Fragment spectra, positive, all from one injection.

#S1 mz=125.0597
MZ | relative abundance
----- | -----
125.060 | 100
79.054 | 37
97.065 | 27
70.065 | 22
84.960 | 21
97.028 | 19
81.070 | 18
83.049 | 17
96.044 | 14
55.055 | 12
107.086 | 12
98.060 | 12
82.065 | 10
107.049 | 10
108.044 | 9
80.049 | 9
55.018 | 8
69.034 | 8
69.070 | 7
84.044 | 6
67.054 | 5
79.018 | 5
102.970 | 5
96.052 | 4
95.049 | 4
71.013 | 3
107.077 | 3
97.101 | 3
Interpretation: Mass differences fit CO to 97.065, C2H4 to 97.028, CO2 to 81.070, CH2O2 to 79.054. Low-mass fragments fit 107.049 C7H7O+, 97.065 C6H9O+, 97.028 C5H5O2+, 96.044 C5H6NO+, 95.049 C6H7O+, 84.044 C4H6NO+, 83.049 C5H7O+, 81.070 C6H9+, 80.049 C5H6N+, 79.054 C6H7+, 79.018 C5H3O+, 71.013 C3H3O2+, 69.070 C5H9+, 69.034 C4H5O+, 67.054 C5H7+, 55.055 C4H7+, 55.018 C3H3O+. tR 3.2 min.

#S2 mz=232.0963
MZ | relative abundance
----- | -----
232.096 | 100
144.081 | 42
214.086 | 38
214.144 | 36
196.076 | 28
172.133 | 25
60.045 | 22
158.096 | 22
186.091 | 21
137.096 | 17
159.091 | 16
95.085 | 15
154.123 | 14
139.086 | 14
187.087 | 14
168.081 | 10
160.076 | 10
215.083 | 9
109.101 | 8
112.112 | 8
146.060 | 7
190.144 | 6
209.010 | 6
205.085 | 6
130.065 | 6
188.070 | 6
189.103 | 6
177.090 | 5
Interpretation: C13H14NO3+; most likely C13H13NO3 as [M+H]+. No structure assigned. Confidence 0.85. tR 3.1 min.
Peaks:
  60.045 = C2H6NO+
  95.085 = C7H11+
  130.065 = C9H8N+
  144.081 = C10H10N+ (loss of C3H4O3)
  146.060 = C9H8NO+ (loss of C4H6O2)
  158.096 = C11H12N+ (loss of C2H2O3)
  160.076 = C10H10NO+ (loss of C3H4O2)
  168.081 = C12H10N+ (loss of CH2O2 + H2O)
  177.090 = C11H13O2+ (loss of C2HNO)
  186.091 = C12H12NO+ (loss of CH2O2)
  188.070 = C11H10NO2+ (loss of C2H4O)
  196.076 = C13H10NO+ (loss of 2 H2O)
  205.085 = C12H13O3+ (loss of HCN)
  214.086 = C13H12NO2+ (loss of H2O)
  232.096 = C13H14NO3+ precursor
Ranked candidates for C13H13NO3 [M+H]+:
  0.20 5-(1H-indol-3-yl)-2-oxopentanoic acid, O=C(O)C(=O)CCCc1c[nH]c2ccccc12
  0.80 none of these

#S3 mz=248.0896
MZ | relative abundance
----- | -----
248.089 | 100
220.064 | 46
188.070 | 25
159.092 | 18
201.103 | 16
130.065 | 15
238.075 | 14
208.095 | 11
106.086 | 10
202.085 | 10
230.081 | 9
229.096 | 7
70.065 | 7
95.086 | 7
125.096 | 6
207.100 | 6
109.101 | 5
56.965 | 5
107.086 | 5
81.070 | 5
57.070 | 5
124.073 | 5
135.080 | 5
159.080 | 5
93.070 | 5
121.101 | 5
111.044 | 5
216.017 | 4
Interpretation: Ion formula C11H15NNaO4+; adduct and structure open. Another ion of the same compound would help confirm this. tR 3.2 min.

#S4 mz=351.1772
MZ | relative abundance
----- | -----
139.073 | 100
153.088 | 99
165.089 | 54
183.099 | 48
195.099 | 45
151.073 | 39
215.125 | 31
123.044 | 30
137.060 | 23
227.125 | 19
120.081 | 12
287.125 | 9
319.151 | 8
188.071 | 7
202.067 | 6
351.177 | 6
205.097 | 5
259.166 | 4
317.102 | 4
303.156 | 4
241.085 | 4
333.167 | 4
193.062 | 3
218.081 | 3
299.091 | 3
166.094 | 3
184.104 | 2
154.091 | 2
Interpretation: Low-mass fragments fit 123.044 C7H7O2+, 120.081 C8H10N+. Ranked ion formulas (unconfirmed): C17H28NaO6+ 0.11. tR 3.3 min.

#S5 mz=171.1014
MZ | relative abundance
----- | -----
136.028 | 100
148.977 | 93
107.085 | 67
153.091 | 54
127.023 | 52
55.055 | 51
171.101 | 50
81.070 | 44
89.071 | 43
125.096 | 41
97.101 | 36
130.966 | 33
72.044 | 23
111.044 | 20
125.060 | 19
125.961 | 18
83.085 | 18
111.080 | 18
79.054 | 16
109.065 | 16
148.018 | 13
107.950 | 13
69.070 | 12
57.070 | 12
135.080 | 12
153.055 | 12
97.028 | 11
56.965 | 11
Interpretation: C9H15O3+; most likely C9H14O3 as [M+H]+. No structure assigned. Confidence 0.80. tR 3.2 min.
Peaks:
  55.055 = C4H7+
  57.070 = C4H9+
  69.070 = C5H9+
  79.054 = C6H7+ (loss of C3H8O3)
  81.070 = C6H9+ (loss of C3H6O3)
  83.085 = C6H11+ (loss of C3H4O3)
  97.028 = C5H5O2+ (loss of C4H10O)
  97.101 = C7H13+ (loss of C2H2O3)
  107.085 = C8H11+ (loss of CH2O2 + H2O)
  109.065 = C7H9O+ (loss of C2H6O2)
  111.044 = C6H7O2+ (loss of C3H8O)
  111.080 = C7H11O+ (loss of C2H4O2)
  125.060 = C7H9O2+ (loss of C2H6O)
  125.096 = C8H13O+ (loss of CH2O2)
  135.080 = C9H11O+ (loss of 2 H2O)
  153.091 = C9H13O2+ (loss of H2O)
  171.101 = C9H15O3+ precursor

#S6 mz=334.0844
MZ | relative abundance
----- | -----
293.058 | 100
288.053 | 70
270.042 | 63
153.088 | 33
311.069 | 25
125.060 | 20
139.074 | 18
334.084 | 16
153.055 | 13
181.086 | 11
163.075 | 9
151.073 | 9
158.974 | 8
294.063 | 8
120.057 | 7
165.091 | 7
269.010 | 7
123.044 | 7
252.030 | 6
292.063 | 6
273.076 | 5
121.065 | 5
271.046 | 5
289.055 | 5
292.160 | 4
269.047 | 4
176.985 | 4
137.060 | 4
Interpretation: Low-mass fragments fit 153.055 C8H9O3+, 125.060 C7H9O2+, 123.044 C7H7O2+, 121.065 C8H9O+. tR 3.2 min.

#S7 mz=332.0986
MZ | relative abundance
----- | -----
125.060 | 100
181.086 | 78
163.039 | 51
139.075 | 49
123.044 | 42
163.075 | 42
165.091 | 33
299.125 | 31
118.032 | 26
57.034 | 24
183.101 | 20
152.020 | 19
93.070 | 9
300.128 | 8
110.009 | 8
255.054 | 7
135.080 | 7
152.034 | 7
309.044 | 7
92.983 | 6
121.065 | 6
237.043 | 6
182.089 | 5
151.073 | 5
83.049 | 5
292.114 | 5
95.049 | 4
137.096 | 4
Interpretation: Ranked ion formulas (unconfirmed): C14H22NO4S2+ 0.52. The first would be C14H21NO4S2 as [M+H]+. Assuming C14H22NO4S2+: main product ions: 183.101 C10H15O3+, 181.086 C10H13O3+, 165.091 C10H13O2+, 163.075 C10H11O2+, 163.039 C9H7O3+, 152.034 C7H6NO3+, 152.020 C4H10NOS2+, 139.075 C8H11O2+, 137.096 C9H13O+, 135.080 C9H11O+, 125.060 C7H9O2+, 123.044 C7H7O2+, 121.065 C8H9O+, 118.032 C4H8NOS+, 110.009 C2H8NS2+, 95.049 C6H7O+, 93.070 C7H9+, 92.983 C2H5S2+, 83.049 C5H7O+, 57.034 C3H5O+. tR 3.4 min.

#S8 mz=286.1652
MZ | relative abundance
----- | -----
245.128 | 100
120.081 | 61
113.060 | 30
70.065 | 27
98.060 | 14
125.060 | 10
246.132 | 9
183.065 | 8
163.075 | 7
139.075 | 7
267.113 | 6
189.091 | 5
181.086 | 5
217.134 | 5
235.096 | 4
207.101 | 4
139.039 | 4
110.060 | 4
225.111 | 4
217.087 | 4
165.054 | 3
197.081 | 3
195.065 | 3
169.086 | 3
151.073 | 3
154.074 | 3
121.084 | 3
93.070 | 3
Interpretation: Tentative composition C14H24NO5+. This scan alone may not settle the call. Confidence 0.74. tR 3.2 min.
Peaks:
  70.065 = C4H8N+
  98.060 = C5H8NO+
  113.060 = C6H9O2+
  120.081 = C8H10N+
  125.060 = C7H9O2+
  139.039 = C7H7O3+
  139.075 = C8H11O2+
  181.086 = C10H13O3+
  183.065 = C9H11O4+
  189.091 = C12H13O2+ (loss of C2H11NO3)
  207.101 = C12H15O3+ (loss of C2H9NO2)

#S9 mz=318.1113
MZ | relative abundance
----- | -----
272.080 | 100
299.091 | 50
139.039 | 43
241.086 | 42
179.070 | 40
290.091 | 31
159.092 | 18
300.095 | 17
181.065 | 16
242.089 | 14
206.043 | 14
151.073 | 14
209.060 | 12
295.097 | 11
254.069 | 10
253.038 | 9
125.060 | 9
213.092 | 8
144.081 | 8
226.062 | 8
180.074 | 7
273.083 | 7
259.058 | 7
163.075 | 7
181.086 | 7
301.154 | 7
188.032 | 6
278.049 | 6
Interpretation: Low-mass fragments fit 159.092 C10H11N2+, 144.081 C10H10N+, 139.039 C7H7O3+, 125.060 C7H9O2+. tR 3.2 min.

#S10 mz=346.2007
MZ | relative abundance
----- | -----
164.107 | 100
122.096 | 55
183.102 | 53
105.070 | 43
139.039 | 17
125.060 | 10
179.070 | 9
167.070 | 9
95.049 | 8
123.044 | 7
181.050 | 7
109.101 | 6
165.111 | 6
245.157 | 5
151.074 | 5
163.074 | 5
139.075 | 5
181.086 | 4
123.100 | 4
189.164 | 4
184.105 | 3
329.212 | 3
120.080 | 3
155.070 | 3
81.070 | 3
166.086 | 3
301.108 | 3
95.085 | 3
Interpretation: Tentative composition C20H28NO4+. Confidence 0.78. tR 3.2 min.
Peaks:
  95.049 = C6H7O+
  105.070 = C8H9+
  109.101 = C8H13+
  122.096 = C8H12N+
  123.044 = C7H7O2+
  125.060 = C7H9O2+
  139.039 = C7H7O3+
  139.075 = C8H11O2+
  151.074 = C9H11O2+
  164.107 = C10H14NO+
  167.070 = C9H11O3+
  179.070 = C10H11O3+
  181.050 = C9H9O4+
  181.086 = C10H13O3+
  183.102 = C10H15O3+

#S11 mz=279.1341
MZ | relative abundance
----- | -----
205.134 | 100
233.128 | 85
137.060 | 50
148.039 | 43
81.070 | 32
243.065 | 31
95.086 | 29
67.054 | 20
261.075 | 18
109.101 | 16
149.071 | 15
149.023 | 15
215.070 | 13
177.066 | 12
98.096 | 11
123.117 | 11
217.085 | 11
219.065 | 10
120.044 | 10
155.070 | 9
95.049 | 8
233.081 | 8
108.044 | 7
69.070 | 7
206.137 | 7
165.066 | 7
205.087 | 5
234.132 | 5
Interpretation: Tentative composition C14H19N2O4+. Confidence 0.69. tR 3.2 min.
Peaks:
  67.054 = C5H7+
  69.070 = C5H9+
  81.070 = C6H9+
  95.049 = C6H7O+
  95.086 = C7H11+
  98.096 = C6H12N+
  108.044 = C6H6NO+
  109.101 = C8H13+
  120.044 = C7H6NO+
  123.117 = C9H15+
  137.060 = C8H9O2+
  148.039 = C8H6NO2+
  149.023 = C8H5O3+
  149.071 = C8H9N2O+
  155.070 = C8H11O3+
  165.066 = C8H9N2O2+
  177.066 = C9H9N2O2+
  205.087 = C12H13O3+ (loss of C2H6N2O)
  205.134 = C12H17N2O+ (loss of C2H2O3)
  215.070 = C13H11O3+ (loss of CH8N2O)
  217.085 = C13H13O3+ (loss of CH6N2O)
  219.065 = C12H11O4+ (loss of C2H8N2)
  233.081 = C13H13O4+ (loss of CH6N2)
  233.128 = C13H17N2O2+ (loss of CH2O2)

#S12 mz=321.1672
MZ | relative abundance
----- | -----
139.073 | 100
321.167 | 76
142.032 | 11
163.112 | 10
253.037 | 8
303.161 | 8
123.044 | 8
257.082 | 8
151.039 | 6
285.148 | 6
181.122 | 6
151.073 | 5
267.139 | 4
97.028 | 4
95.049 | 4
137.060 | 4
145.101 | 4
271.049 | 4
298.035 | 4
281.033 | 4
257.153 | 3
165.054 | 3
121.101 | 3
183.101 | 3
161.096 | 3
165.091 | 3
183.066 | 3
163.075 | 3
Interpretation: Tentative composition C16H26NaO5+. Confidence 0.82. tR 3.2 min.
Peaks:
  95.049 = C6H7O+
  97.028 = C5H5O2+
  123.044 = C7H7O2+
  137.060 = C8H9O2+
  139.073 = C6H12NaO2+
  151.039 = C8H7O3+
  151.073 = C7H12NaO2+
  163.112 = C11H15O+
  181.122 = C11H17O2+
  321.167 = C16H26NaO5+ precursor

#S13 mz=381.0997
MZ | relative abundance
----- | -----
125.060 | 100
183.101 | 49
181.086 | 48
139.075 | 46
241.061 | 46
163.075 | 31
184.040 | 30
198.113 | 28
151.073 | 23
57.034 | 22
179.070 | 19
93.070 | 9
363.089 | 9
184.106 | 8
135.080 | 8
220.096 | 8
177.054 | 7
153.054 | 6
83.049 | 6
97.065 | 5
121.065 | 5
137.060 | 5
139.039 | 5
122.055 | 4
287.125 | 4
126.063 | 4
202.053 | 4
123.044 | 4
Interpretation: Ranked ion formulas (unconfirmed): C20H18N2O4P+ 0.78; C21H18ClN2O3+ 0.19. The first would be C20H17N2O4P as [M+H]+. Assuming C20H18N2O4P+: main product ions: 363.089 C20H16N2O3P+, 135.080 C9H11O+, 121.065 C8H9O+, 97.065 C6H9O+, 93.070 C7H9+, 83.049 C5H7O+, 57.034 C3H5O+. tR 3.2 min.

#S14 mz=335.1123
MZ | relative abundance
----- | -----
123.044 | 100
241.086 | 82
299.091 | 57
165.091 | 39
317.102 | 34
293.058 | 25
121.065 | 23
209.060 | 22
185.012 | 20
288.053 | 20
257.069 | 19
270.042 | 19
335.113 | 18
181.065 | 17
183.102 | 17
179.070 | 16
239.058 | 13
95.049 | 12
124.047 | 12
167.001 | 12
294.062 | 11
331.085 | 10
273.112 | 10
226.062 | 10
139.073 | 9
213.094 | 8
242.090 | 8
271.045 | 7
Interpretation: Tentative composition C17H19O7+. Confidence 0.53. tR 3.3 min.
Peaks:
  95.049 = C6H7O+
  121.065 = C8H9O+
  123.044 = C7H7O2+
  165.091 = C10H13O2+
  179.070 = C10H11O3+
  181.065 = C13H9O+
  183.102 = C10H15O3+
  209.060 = C14H9O2+
  241.086 = C15H13O3+ (loss of C2H6O4)
  273.112 = C16H17O4+ (loss of CH2O3)
  299.091 = C17H15O5+ (loss of 2 H2O)
  317.102 = C17H17O6+ (loss of H2O)
  335.113 = C17H19O7+ precursor

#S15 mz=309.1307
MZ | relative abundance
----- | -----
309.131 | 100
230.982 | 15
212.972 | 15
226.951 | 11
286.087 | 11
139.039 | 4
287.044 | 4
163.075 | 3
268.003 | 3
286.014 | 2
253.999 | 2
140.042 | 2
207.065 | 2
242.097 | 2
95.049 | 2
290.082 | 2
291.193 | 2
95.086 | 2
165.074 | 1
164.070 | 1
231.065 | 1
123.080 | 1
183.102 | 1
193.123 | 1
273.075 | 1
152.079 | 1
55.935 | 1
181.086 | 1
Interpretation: Tentative composition C14H22NaO6+. This scan alone may not settle the call. tR 3.2 min.

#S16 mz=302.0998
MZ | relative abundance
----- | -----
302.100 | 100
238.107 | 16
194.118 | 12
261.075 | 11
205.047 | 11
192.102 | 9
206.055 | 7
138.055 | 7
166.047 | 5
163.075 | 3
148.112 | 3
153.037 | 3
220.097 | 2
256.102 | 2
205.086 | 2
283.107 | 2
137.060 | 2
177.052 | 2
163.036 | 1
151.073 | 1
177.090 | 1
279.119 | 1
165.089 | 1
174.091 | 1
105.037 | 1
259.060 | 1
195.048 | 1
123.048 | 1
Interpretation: C14H17NNaO5+; most likely C14H17NO5 as [M+Na]+. No structure assigned. Confidence 0.80. tR 3.2 min.
Peaks:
  137.060 = C8H9O2+
  138.055 = C7H8NO2+
  148.112 = C10H14N+
  151.073 = C7H12NaO2+
  163.036 = C7H8NaO3+
  163.075 = C10H11O2+
  165.089 = C8H14NaO2+
  166.047 = C6H9NNaO3+
  174.091 = C11H12NO+
  177.052 = C8H10NaO3+
  177.090 = C11H13O2+
  192.102 = C11H14NO2+
  194.118 = C11H16NO2+
  205.047 = C9H10NaO4+ (loss of C5H7NO)
  205.086 = C12H13O3+ (loss of C2H4NNaO2)
  206.055 = C9H11NaO4+•
  220.097 = C12H14NO3+ (loss of C2H3NaO2)
  238.107 = C12H16NO4+ (loss of C2HNaO)
  261.075 = C14H13O5+ (loss of H4NNa)
  302.100 = C14H17NNaO5+ precursor

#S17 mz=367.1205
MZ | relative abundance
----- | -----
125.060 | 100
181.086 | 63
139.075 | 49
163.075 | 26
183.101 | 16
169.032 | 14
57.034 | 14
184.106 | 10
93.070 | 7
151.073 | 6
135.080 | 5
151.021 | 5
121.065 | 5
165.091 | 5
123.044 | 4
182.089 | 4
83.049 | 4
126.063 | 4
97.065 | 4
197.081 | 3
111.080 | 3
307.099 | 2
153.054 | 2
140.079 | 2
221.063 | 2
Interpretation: Low-mass fragments fit 135.080 C9H11O+, 125.060 C7H9O2+, 93.070 C7H9+, 57.034 C3H5O+. Ranked ion formulas (unconfirmed): C18H23O6S+ 0.49. tR 3.3 min.

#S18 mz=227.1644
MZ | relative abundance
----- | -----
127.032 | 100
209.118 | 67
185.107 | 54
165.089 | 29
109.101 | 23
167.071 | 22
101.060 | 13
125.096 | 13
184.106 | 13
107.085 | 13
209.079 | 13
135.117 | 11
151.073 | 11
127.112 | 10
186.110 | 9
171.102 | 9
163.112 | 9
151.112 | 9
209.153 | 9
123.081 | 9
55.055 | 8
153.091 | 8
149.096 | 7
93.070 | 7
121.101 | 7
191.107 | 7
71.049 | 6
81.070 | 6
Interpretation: Tentative composition C13H23O3+. Some main peaks are unassigned, so the spectrum may be mixed. tR 3.3 min.

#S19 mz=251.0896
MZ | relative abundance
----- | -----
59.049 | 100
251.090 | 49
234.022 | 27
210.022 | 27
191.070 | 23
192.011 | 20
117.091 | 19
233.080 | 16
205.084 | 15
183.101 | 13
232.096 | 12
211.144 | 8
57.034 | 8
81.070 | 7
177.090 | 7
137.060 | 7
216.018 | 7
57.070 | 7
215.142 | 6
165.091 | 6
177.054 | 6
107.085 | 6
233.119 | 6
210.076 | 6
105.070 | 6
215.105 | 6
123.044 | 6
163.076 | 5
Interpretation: Tentative composition C11H16NaO5+. Another ion of the same compound would help confirm this. Confidence 0.85. tR 3.2 min.
Peaks:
  57.034 = C3H5O+
  57.070 = C4H9+
  59.049 = C3H7O+
  81.070 = C6H9+
  105.070 = C8H9+
  107.085 = C8H11+
  117.091 = C6H13O2+
  123.044 = C7H7O2+
  137.060 = C8H9O2+
  163.076 = C10H11O2+ (loss of CH5NaO3)
  165.091 = C10H13O2+ (loss of CH3NaO3)
  177.054 = C10H9O3+ (loss of CH7NaO2)
  177.090 = C11H13O2+ (loss of H3NaO3)
  183.101 = C10H15O3+ (loss of CHNaO2)
  191.070 = C11H11O3+ (loss of H5NaO2)
  205.084 = C10H14NaO3+ (loss of CH2O2)
  251.090 = C11H16NaO5+ precursor

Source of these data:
Sample origin: Alternaria
Instrument: Q Exactive
Sample: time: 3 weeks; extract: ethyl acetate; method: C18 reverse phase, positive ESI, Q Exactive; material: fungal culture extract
Project: Chemical and Genetic Fungal Diversity
Tags: LCMS, ALTERNARIA
